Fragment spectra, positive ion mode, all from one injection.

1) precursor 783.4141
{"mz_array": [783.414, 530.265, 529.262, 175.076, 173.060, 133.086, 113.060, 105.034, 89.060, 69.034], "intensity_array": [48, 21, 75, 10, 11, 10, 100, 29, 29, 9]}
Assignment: Small ions: 113.060 C6H9O2+, 89.060 C4H9O2+, 69.034 C4H5O+. It comes off at 14.4 min.

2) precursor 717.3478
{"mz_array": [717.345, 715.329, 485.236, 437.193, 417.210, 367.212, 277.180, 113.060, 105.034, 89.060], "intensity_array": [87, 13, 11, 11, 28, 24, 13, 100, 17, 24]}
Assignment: Small ions: 113.060 C6H9O2+, 89.060 C4H9O2+. Formula candidates: C36H54NaO13+ 0.14. It comes off at 14.4 min.

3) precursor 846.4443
{"mz_array": [175.076, 147.065, 136.084, 135.081, 129.055, 120.089, 119.086, 113.060, 107.086, 69.034], "intensity_array": [3, 3, 4, 38, 4, 11, 100, 5, 5, 6], "annotation": ["", "", "", "C9H11O+", "C6H9O3+", "", "C9H11+", "C6H9O2+", "C8H11+", "C4H5O+"]}
Assignment: Ion C48H64NO12+, likely [2M+NH4]+ of C24H30O6; structure open. Another ion of the same compound would help confirm this. It comes off at 14.3 min.

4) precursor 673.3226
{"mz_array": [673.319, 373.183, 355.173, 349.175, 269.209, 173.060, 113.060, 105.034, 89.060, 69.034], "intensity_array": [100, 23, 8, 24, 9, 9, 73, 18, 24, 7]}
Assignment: Small ions: 113.060 C6H9O2+, 89.060 C4H9O2+, 69.034 C4H5O+. It comes off at 14.8 min.

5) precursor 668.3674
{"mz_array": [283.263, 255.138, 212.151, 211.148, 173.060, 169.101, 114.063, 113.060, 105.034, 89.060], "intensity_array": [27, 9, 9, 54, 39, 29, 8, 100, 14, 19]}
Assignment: Small ions: 169.101 C13H13+, 113.060 C6H9O2+, 89.060 C4H9O2+. It comes off at 14.5 min.

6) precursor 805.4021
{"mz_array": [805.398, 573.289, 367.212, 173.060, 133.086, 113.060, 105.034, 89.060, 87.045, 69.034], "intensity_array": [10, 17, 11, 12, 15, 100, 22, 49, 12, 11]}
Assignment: Small ions: 113.060 C6H9O2+, 89.060 C4H9O2+, 87.045 C4H7O2+, 69.034 C4H5O+. It comes off at 14.3 min.

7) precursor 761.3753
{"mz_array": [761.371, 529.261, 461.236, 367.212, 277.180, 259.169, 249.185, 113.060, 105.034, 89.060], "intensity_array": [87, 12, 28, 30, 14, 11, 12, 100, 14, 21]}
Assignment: Small ions: 113.060 C6H9O2+, 89.060 C4H9O2+. It comes off at 14.3 min.

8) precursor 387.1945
{"mz_array": [332.134, 331.130, 275.068, 231.078, 175.016, 119.050, 105.070, 101.060, 83.050, 71.050], "intensity_array": [12, 65, 29, 17, 100, 36, 14, 15, 28, 15], "annotation": ["", "C17H19N2O5+ loss of C4H8", "C13H11N2O5+", "C12H11N2O3+", "", "C8H7O+", "C8H9+", "C5H9O2+", "C5H7O+", "C4H7O+"]}
Assignment: Best ion formula, uncertain: C21H27N2O5+. It comes off at 14.1 min.

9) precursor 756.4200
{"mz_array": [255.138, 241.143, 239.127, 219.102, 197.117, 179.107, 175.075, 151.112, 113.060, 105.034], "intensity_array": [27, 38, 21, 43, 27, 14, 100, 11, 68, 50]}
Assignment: Small ions: 113.060 C6H9O2+. Formula candidates: C38H62NO14+ 0.14. It comes off at 14.5 min.

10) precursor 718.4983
{"mz_array": [393.202, 313.235, 200.173, 199.169, 133.086, 113.060, 105.034, 89.060, 87.045], "intensity_array": [4, 2, 16, 100, 7, 14, 4, 24, 3], "annotation": ["", "", "", "C12H23O2+", "", "C6H9O2+", "C7H5O+", "C4H9O2+", ""]}
Assignment: Tentatively CCCCCCCCCC(=O)OCCOCCOCCOCCOCCOCCOCCOCCOCCOCCOCCOCCO (C34H68O14, [M+NH4]+). It comes off at 14.9 min.
Structure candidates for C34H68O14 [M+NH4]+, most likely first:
- CCCCCCCCCC(=O)OCCOCCOCCOCCOCCOCCOCCOCCOCCOCCOCCOCCO: 60%
- not listed: 40%

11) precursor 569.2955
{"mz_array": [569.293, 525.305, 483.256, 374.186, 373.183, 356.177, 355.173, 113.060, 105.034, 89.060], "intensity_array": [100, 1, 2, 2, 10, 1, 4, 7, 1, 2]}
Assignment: Small ions: 113.060 C6H9O2+, 89.060 C4H9O2+. It comes off at 13.9 min.

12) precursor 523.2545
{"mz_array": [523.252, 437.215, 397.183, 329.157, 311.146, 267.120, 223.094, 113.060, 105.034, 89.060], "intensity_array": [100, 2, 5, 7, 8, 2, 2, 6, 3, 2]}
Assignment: Small ions: 113.060 C6H9O2+, 89.060 C4H9O2+. It comes off at 14.0 min.

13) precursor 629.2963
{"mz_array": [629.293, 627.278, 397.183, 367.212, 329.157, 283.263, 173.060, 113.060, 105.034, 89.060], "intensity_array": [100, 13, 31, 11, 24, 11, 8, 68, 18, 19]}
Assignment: Small ions: 113.060 C6H9O2+, 89.060 C4H9O2+. It comes off at 14.6 min.

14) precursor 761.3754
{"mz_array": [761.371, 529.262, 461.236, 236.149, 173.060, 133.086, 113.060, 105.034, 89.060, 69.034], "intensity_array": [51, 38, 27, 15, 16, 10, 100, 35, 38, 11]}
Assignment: Small ions: 113.060 C6H9O2+, 89.060 C4H9O2+, 69.034 C4H5O+. It comes off at 14.8 min.

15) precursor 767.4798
{"mz_array": [767.477, 309.278, 173.060, 133.086, 113.060, 105.034, 89.060, 87.045, 74.097, 69.034], "intensity_array": [59, 8, 10, 12, 100, 39, 41, 10, 12, 11], "annotation": ["C36H72NaO15+ precursor", "", "C11H9O2+", "", "C6H9O2+", "C7H5O+", "C4H9O2+", "C4H7O2+", "", "C4H5O+"]}
Assignment: Tentatively CCCCCCCCCC(=O)OCCOCCOCCOCCOCCOCCOCCOCCOCCOCCOCCOCCOCCO (C36H72O15, [M+Na]+). Another ion of the same compound would help confirm this. It comes off at 14.9 min.

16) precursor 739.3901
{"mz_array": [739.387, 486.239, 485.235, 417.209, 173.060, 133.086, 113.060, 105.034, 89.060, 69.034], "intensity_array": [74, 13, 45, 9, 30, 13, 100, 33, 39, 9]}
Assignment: Small ions: 113.060 C6H9O2+, 89.060 C4H9O2+, 69.034 C4H5O+. It comes off at 14.4 min.

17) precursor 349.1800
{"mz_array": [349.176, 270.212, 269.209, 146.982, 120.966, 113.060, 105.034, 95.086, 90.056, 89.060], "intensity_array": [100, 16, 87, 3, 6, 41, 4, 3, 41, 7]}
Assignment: Small ions: 113.060 C6H9O2+, 90.056 C3H8NO2+, 89.060 C4H9O2+. It comes off at 15.0 min.

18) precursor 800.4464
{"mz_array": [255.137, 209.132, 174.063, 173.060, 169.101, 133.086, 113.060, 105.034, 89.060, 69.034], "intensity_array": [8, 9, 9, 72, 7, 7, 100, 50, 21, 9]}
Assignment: Small ions: 169.101 C13H13+, 113.060 C6H9O2+, 89.060 C4H9O2+, 69.034 C4H5O+. It comes off at 15.0 min.

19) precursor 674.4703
{"mz_array": [200.173, 199.169, 173.060, 133.086, 113.060, 105.034, 89.060, 87.045, 81.071, 69.034], "intensity_array": [9, 72, 15, 20, 100, 39, 61, 12, 10, 11], "annotation": ["", "C12H23O2+", "C11H9O2+", "", "C6H9O2+", "C7H5O+", "C4H9O2+", "C4H7O2+", "C6H9+", "C4H5O+"]}
Assignment: Tentatively CCCCCCCCCC(=O)OCCOCCOCCOCCOCCOCCOCCOCCOCCOCCOCCO (C32H64O13, [M+NH4]+). A better scan would help confirm this. It comes off at 15.1 min.
Structure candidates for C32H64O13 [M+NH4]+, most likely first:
- CCCCCCCCCC(=O)OCCOCCOCCOCCOCCOCCOCCOCCOCCOCCOCCO: 69%
- not listed: 31%

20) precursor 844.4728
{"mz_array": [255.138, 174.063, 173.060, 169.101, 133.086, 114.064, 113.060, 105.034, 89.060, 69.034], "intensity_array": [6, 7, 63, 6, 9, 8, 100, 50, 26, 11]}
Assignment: Small ions: 113.060 C6H9O2+, 89.060 C4H9O2+, 69.034 C4H5O+. It comes off at 14.9 min.

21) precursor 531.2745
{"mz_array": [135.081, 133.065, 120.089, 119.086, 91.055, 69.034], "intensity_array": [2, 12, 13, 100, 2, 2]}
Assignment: Small ions: 119.086 C9H11+. Formula candidates: C25H43N2O8S+ 0.36. It comes off at 14.4 min.

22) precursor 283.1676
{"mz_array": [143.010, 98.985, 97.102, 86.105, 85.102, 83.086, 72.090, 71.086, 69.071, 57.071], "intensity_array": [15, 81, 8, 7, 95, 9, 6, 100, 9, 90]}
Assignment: Small ions: 97.102 C7H13+, 85.102 C6H13+, 83.086 C6H11+, 71.086 C5H11+, 69.071 C5H9+, 57.071 C4H9+. Formula candidates: C12H28O5P+ 0.36. It comes off at 14.5 min.

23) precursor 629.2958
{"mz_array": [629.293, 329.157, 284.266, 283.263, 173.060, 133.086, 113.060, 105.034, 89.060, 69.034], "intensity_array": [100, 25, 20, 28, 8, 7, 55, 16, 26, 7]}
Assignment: Small ions: 113.060 C6H9O2+, 89.060 C4H9O2+, 69.034 C4H5O+. It comes off at 15.0 min.

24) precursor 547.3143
{"mz_array": [242.147, 241.144, 197.117, 179.107, 169.122, 151.112, 123.117, 114.063, 113.060, 69.034], "intensity_array": [5, 28, 27, 29, 7, 26, 9, 8, 100, 4], "annotation": ["", "C13H21O4+", "C11H17O3+", "C11H15O2+", "C10H17O2+", "C10H15O+", "C9H15+", "", "C6H9O2+", "C4H5O+"]}
Assignment: Best ion formula, uncertain: C27H47O11+. It comes off at 13.9 min.

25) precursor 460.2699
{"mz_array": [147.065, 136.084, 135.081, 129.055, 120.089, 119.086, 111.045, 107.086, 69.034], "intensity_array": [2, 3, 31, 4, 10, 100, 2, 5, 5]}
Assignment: Small ions: 119.086 C9H11+. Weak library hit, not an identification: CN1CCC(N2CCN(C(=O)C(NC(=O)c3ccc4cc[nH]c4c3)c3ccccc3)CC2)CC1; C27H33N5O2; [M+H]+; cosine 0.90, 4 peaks. It comes off at 14.3 min.

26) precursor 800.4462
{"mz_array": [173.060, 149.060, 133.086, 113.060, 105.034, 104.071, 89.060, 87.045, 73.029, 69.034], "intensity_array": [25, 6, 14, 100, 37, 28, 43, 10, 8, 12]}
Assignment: Small ions: 113.060 C6H9O2+, 104.071 C4H10NO2+, 89.060 C4H9O2+, 87.045 C4H7O2+, 73.029 C3H5O2+, 69.034 C4H5O+. It comes off at 14.3 min.

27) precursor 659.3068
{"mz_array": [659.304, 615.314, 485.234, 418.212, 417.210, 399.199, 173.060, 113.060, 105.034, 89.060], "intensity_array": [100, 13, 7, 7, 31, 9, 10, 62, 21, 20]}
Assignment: Small ions: 113.060 C6H9O2+, 89.060 C4H9O2+. It comes off at 14.8 min.

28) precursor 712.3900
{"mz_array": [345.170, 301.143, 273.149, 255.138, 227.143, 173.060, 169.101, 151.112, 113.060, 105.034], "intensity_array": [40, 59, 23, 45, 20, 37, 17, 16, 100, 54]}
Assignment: Small ions: 169.101 C13H13+, 113.060 C6H9O2+. Formula candidates: C36H58NO13+ 0.39. It comes off at 14.7 min.

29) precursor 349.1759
{"mz_array": [349.176, 270.212, 269.209, 146.982, 120.966, 113.060, 90.056, 89.060, 81.071, 57.071], "intensity_array": [62, 17, 100, 4, 10, 26, 44, 6, 3, 3], "annotation": ["C14H31NaO6P+ precursor", "", "C14H30NaO3+ loss of HPO3", "C2H5NaO4P+", "", "C6H9O2+", "", "C4H9O2+", "", ""]}
Assignment: Tentatively 2-(2-decoxyethoxy)ethyl dihydrogen phosphate, CCCCCCCCCCOCCOCCOP(=O)(O)O or a related isomer (C14H31O6P, [M+Na]+). Another ion of the same compound would help confirm this. It comes off at 14.8 min.

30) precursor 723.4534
{"mz_array": [723.450, 551.303, 173.060, 133.086, 113.060, 105.034, 89.060, 87.045, 73.029, 69.034], "intensity_array": [100, 2, 2, 2, 21, 8, 9, 2, 2, 2], "annotation": ["C34H68NaO14+ precursor", "C24H48NaO12+", "C11H9O2+", "", "C6H9O2+", "C7H5O+", "C4H9O2+", "C4H7O2+", "C3H5O2+", "C4H5O+"]}
Assignment: Tentatively CCCCCCCCCC(=O)OCCOCCOCCOCCOCCOCCOCCOCCOCCOCCOCCOCCO (C34H68O14, [M+Na]+). Another ion of the same compound would help confirm this. It comes off at 14.9 min.

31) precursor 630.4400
{"mz_array": [200.173, 199.169, 133.086, 113.060, 105.034, 89.060, 87.045], "intensity_array": [14, 100, 7, 11, 3, 22, 2], "annotation": ["", "C12H23O2+", "", "C6H9O2+", "", "C4H9O2+", ""]}
Assignment: Likely CCCCCCCCCC(=O)OCCOCCOCCOCCOCCOCCOCCOCCOCCOCCO (C30H60O12, [M+NH4]+). It comes off at 15.0 min.
Structure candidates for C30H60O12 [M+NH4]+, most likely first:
- CCCCCCCCCC(=O)OCCOCCOCCOCCOCCOCCOCCOCCOCCOCCO: 73%
- not listed: 27%

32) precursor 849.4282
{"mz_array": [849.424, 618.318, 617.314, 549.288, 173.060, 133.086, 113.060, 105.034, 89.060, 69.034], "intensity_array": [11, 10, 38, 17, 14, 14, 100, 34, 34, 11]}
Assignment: Small ions: 113.060 C6H9O2+, 89.060 C4H9O2+, 69.034 C4H5O+. It comes off at 14.9 min.

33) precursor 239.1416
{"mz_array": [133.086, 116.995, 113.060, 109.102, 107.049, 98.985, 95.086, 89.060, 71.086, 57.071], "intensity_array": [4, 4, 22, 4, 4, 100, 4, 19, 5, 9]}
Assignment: Small ions: 89.060 C4H9O2+, 57.071 C4H9+. Formula candidates: C10H24O4P+ 0.32. It comes off at 14.1 min.

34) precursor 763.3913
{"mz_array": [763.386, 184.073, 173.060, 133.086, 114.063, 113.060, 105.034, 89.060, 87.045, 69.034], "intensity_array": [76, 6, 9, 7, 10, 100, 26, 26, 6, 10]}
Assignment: Small ions: 113.060 C6H9O2+, 89.060 C4H9O2+, 87.045 C4H7O2+, 69.034 C4H5O+. It comes off at 14.6 min.

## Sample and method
Organism or sample type: Theonella swinhoei
Instrument: Q Exactive
Strain: yellow chemotype
Project: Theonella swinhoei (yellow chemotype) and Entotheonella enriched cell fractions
